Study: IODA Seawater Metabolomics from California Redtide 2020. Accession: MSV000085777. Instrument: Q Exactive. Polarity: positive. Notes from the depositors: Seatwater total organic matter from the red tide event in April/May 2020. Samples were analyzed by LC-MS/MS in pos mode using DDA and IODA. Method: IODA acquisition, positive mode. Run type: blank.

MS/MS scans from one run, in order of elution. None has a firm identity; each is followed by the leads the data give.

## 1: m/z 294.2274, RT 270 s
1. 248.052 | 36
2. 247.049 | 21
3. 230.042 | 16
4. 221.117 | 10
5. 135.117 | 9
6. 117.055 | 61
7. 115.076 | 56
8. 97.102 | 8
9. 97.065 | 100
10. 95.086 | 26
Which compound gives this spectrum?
C14H32NO5+; most likely C14H28O5 as [M+NH4]+. No structure assigned.
Peak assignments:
- m/z 135.117 C10H15+ (loss of C4H17NO5)
- m/z 117.055 C5H9O3+ (loss of C9H23NO2)
- m/z 115.076 C6H11O2+ (loss of C8H21NO3)
- m/z 97.102 C7H13+ (loss of C7H19NO5)
- m/z 97.065 C6H9O+ (loss of C8H23NO4)
- m/z 95.086 C7H11+ (loss of C7H21NO5)

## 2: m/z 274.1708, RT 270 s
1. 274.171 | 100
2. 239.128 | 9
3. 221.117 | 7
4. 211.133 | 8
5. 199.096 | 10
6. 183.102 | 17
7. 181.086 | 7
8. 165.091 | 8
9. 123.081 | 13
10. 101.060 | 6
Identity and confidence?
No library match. No confident formula.

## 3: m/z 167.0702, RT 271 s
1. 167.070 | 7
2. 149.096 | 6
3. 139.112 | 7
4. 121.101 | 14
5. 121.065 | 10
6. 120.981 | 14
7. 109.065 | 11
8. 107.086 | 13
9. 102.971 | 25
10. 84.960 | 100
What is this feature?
C9H11O3+; most likely C9H10O3 as [M+H]+. No structure assigned. Much of the strong signal is not assigned to this ion.

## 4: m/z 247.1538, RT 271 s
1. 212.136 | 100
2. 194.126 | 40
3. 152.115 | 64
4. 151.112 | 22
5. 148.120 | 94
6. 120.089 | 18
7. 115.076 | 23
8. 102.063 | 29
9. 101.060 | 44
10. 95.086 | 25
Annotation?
Best ion formula, uncertain: C12H23O5+. Much of the strong signal is not assigned to this ion.

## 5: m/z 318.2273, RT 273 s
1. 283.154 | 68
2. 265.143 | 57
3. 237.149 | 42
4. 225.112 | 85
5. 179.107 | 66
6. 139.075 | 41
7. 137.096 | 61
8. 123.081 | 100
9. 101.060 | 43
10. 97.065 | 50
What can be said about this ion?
Best ion formula, uncertain: C16H32NO5+. This spectrum alone may not be enough to confirm it.
Peak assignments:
- m/z 237.149 C14H21O3+ (loss of C2H11NO2)
- m/z 139.075 C8H11O2+ (loss of C8H21NO3)
- m/z 101.060 C5H9O2+
- m/z 97.065 C6H9O+

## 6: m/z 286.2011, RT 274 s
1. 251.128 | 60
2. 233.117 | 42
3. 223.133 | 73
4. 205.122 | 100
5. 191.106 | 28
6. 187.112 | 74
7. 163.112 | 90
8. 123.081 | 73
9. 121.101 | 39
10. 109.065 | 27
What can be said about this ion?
Best ion formula, uncertain: C15H28NO4+.
Peak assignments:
- m/z 223.133 C13H19O3+ (loss of C2H9NO)
- m/z 205.122 C13H17O2+ (loss of C2H11NO2)
- m/z 191.106 C12H15O2+ (loss of C3H13NO2)
- m/z 187.112 C13H15O+ (loss of C2H13NO3)
- m/z 109.065 C7H9O+ (loss of C8H19NO3)

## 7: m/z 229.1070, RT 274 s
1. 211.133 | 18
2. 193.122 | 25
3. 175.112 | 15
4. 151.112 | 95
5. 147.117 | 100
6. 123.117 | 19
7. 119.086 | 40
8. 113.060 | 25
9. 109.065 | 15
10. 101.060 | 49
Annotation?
C11H17O5+; most likely C11H16O5 as [M+H]+. No structure assigned.
Peak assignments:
- m/z 151.112 C10H15O+ (loss of CH2O4)
- m/z 123.117 C9H15+ (loss of C2H2O5)
- m/z 119.086 C9H11+ (loss of C2H6O5)
- m/z 113.060 C6H9O2+ (loss of C5H8O3)
- m/z 109.065 C7H9O+ (loss of C4H8O4)
- m/z 101.060 C5H9O2+ (loss of C6H8O3)

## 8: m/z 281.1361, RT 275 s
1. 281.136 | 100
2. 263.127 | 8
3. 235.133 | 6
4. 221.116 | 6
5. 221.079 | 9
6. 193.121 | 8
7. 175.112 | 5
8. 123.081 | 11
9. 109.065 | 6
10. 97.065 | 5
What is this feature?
Best ion formula, uncertain: C13H22NaO5+. This ion alone may not settle the call.
Peak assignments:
- m/z 281.136 precursor
- m/z 263.127 C13H20NaO4+ (loss of H2O)
- m/z 235.133 C12H20NaO3+ (loss of CH2O2)
- m/z 221.116 C11H18NaO3+ (loss of C2H4O2)
- m/z 221.079 C10H14NaO4+ (loss of C3H8O)
- m/z 193.121 C10H18NaO2+ (loss of C3H4O3)
- m/z 175.112 C12H15O+ (loss of CH7NaO4)
- m/z 109.065 C7H9O+ (loss of C6H13NaO4)
- m/z 97.065 C6H9O+ (loss of C7H13NaO4)
